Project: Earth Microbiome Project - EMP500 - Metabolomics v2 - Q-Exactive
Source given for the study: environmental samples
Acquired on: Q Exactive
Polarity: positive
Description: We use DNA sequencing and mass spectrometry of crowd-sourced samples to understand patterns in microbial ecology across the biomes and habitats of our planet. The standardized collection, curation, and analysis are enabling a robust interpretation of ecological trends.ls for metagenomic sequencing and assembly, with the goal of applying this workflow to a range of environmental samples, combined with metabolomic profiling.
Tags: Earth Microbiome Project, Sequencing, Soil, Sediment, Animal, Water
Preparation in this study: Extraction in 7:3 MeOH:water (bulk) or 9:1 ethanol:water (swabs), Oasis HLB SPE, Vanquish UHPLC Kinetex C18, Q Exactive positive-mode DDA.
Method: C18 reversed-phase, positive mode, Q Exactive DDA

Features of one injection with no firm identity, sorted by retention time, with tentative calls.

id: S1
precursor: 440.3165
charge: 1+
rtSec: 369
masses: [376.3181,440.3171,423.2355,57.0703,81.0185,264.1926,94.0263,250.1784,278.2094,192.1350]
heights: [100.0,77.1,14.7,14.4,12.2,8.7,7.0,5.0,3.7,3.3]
Composition C28H42NO3+; not identified further. This scan alone may not settle the call.

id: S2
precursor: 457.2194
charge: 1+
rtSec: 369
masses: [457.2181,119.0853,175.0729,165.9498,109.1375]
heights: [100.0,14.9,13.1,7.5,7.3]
Tentative composition C24H34NaO7+. Estimated probability 0.81.
Peak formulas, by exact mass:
- 119.0853 = C9H11+
- 175.0729 = C9H12NaO2+
- 457.2181 = C24H34NaO7+ (precursor)

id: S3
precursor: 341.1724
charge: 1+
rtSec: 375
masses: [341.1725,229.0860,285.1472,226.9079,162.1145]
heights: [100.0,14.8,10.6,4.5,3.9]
Tentative composition C19H26NaO4+.
